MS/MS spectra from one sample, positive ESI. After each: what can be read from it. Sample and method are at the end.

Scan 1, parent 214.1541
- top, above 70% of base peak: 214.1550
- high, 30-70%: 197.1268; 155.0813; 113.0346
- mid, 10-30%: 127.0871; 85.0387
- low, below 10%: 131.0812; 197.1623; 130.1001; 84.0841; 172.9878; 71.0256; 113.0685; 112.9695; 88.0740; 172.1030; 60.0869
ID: Best ion formula, uncertain: C10H20N3O2+. This scan alone may not settle the call. Estimated probability 0.77. tR 3.0 min.
Assigned peaks: m/z 85.0387 C3H5N2O+; m/z 113.0346 C4H5N2O2+; m/z 127.0871 C6H11N2O+ (loss of C4H9NO); m/z 131.0812 C5H11N2O2+ (loss of C5H9N); m/z 155.0813 C7H11N2O2+ (loss of C3H9N); m/z 214.1550 C10H20N3O2+ (precursor)

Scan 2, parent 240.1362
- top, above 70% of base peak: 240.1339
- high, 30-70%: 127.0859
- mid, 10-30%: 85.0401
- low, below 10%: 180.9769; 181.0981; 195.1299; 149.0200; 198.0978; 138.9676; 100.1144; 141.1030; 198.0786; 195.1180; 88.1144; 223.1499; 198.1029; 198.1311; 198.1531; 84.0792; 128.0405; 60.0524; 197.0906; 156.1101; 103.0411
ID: Fragments with one fitting formula: 141.1030 C7H13N2O+, 85.0401 C3H5N2O+. Formula: undetermined. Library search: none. tR 3.0 min.

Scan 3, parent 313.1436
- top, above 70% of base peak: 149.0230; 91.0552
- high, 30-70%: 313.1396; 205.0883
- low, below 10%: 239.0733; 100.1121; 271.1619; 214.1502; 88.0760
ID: [M+H]+ of C19H20O4; probably Benzyl butyl phthalate, CCCCOC(=O)c1ccccc1C(=O)OCc1ccccc1 or a near isomer. Class: Benzene and substituted derivatives. This scan alone may not settle the call. Estimated probability 0.79. tR 3.0 min.
Structure candidates for C19H20O4 [M+H]+, most likely first: 79% Benzyl butyl phthalate, CCCCOC(=O)c1ccccc1C(=O)OCc1ccccc1; 21% something else
Assigned peaks: m/z 91.0552 C7H7+; m/z 149.0230 C8H5O3+

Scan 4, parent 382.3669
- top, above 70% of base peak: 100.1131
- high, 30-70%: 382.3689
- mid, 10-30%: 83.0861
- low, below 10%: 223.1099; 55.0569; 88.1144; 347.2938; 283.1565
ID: Best ion formula, uncertain: C24H48NO2+. This scan alone may not settle the call. Estimated probability 0.73. tR 3.0 min.
Assigned peaks: m/z 83.0861 C6H11+; m/z 100.1131 C6H14N+; m/z 382.3689 C24H48NO2+ (precursor)

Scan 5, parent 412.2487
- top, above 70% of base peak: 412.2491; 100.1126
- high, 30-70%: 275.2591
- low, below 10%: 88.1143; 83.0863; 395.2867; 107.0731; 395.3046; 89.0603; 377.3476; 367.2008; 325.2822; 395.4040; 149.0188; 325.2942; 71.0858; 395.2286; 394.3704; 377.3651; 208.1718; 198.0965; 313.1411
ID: Fragments with one fitting formula: 100.1126 C6H14N+, 89.0603 C4H9O2+, 83.0863 C6H11+. Formula: undetermined. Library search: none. tR 3.0 min.

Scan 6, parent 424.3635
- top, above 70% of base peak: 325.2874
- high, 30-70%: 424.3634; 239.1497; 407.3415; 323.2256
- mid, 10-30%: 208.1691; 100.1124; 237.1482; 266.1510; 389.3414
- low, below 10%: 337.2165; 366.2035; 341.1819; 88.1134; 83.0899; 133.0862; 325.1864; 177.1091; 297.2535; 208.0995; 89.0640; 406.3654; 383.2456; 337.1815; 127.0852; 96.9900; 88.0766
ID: Composition C22H50NO6+; not identified further. This scan alone may not settle the call. tR 3.0 min.

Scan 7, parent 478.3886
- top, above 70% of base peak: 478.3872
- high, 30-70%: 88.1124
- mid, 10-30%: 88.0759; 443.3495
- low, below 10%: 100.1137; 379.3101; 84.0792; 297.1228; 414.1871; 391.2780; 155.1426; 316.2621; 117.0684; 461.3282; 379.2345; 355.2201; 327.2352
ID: Composition C29H52NO4+; not identified further. This scan alone may not settle the call. Estimated probability 0.95. tR 3.0 min.
Assigned peaks: m/z 88.0759 C4H10NO+; m/z 88.1124 C5H14N+; m/z 155.1426 C10H19O+; m/z 316.2621 C21H34NO+; m/z 478.3872 C29H52NO4+ (precursor)

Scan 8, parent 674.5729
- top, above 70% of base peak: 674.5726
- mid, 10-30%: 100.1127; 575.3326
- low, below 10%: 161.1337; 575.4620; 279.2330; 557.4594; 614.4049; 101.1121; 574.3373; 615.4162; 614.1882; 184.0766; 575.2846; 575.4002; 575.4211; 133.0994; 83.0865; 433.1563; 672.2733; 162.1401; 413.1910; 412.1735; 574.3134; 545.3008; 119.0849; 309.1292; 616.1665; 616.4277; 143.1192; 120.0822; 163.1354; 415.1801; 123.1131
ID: Best ion formula, uncertain: C42H76NO5+. tR 3.0 min.

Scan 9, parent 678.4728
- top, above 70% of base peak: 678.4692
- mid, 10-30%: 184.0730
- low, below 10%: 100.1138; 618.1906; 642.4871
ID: Ion C35H69NO9P+, likely [M+H]+ of C35H68NO9P; structure open. Estimated probability 0.70. tR 3.0 min.
Assigned peaks: m/z 184.0730 C5H15NO4P+; m/z 678.4692 C35H69NO9P+ (precursor)

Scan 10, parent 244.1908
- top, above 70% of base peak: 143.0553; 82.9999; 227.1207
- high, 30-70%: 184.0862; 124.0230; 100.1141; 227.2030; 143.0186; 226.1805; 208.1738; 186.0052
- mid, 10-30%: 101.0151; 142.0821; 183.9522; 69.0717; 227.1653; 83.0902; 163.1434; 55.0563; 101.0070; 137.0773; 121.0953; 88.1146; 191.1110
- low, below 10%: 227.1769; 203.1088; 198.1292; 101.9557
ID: Neutral losses: NH3 to 227.1653, H2O to 226.1805. Formula: undetermined. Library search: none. tR 3.0 min.

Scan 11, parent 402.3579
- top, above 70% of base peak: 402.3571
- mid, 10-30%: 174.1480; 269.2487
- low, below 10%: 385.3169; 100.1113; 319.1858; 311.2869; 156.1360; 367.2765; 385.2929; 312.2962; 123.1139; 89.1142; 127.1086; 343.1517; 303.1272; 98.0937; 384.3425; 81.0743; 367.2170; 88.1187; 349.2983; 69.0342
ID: Best ion formula, uncertain: C23H48NO4+. Estimated probability 0.76. tR 3.1 min.
Assigned peaks: m/z 69.0342 C4H5O+; m/z 100.1113 C6H14N+; m/z 174.1480 C9H20NO2+; m/z 269.2487 C17H33O2+; m/z 402.3571 C23H48NO4+ (precursor)

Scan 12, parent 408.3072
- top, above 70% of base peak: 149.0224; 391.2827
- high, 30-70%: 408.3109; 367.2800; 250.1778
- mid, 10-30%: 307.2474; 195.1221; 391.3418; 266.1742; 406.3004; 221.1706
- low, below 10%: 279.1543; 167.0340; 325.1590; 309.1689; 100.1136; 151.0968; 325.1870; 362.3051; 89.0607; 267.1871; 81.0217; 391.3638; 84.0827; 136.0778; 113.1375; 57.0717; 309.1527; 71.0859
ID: Best ion formula, uncertain: C22H43NNaO4+. Another ion of the same compound would help confirm this. Estimated probability 0.63. tR 3.1 min.
Assigned peaks: m/z 151.0968 C6H15O4+; m/z 250.1778 C13H25NNaO2+; m/z 266.1742 C13H25NNaO3+; m/z 362.3051 C21H41NNaO2+ (loss of CH2O2); m/z 367.2800 C20H40NaO4+ (loss of C2H3N); m/z 391.2827 C22H40NaO4+ (loss of NH3); m/z 408.3109 C22H43NNaO4+ (precursor)

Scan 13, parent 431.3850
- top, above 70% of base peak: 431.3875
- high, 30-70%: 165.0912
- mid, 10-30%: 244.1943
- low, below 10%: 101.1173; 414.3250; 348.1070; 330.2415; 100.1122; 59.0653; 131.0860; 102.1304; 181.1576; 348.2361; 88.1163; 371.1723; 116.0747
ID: Fragments with one fitting formula: 131.0860 C10H11+, 100.1122 C6H14N+. Formula: undetermined. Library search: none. tR 3.1 min.

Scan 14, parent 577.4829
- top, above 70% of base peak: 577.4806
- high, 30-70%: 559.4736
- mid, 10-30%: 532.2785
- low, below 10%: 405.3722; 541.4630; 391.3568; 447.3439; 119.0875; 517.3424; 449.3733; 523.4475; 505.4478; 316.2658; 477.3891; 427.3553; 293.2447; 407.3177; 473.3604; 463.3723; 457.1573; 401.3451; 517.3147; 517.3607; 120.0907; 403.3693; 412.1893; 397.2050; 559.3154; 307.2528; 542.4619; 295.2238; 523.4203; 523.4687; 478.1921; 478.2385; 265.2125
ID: Ion C36H65O5+, likely [M+H]+ of C36H64O5; structure open. This scan alone may not settle the call. Estimated probability 0.74. tR 3.1 min.
Assigned peaks: m/z 391.3568 C26H47O2+; m/z 405.3722 C27H49O2+; m/z 407.3177 C25H43O4+; m/z 541.4630 C36H61O3+ (loss of 2 H2O); m/z 559.4736 C36H63O4+ (loss of H2O); m/z 577.4806 C36H65O5+ (precursor)

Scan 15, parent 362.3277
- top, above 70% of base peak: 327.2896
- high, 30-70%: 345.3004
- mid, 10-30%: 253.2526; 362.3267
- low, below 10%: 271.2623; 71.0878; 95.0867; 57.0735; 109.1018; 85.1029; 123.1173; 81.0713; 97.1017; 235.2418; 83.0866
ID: Probably MG 17:0, C20H40O4, as [M+NH4]+. Estimated probability 0.83. tR 3.1 min.
Assigned peaks: m/z 253.2526 C17H33O+; m/z 271.2623 C17H35O2+ (loss of C3H9NO2); m/z 327.2896 C20H39O3+ (loss of H2O + NH3); m/z 345.3004 C20H41O4+ (loss of NH3); m/z 362.3267 C20H44NO4+ (precursor)

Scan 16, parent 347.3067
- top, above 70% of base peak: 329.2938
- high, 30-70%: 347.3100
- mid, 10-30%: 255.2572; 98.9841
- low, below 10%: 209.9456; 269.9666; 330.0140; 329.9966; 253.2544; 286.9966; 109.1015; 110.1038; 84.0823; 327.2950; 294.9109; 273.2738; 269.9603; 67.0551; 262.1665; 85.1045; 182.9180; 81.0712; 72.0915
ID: Best ion formula, uncertain: C20H44O2P+. This scan alone may not settle the call. tR 3.1 min.

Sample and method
Sample origin: Homo sapiens
Material: plasma
Treatment: peak exercise
Method: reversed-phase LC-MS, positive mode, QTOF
Clinical group: healthy control
Project: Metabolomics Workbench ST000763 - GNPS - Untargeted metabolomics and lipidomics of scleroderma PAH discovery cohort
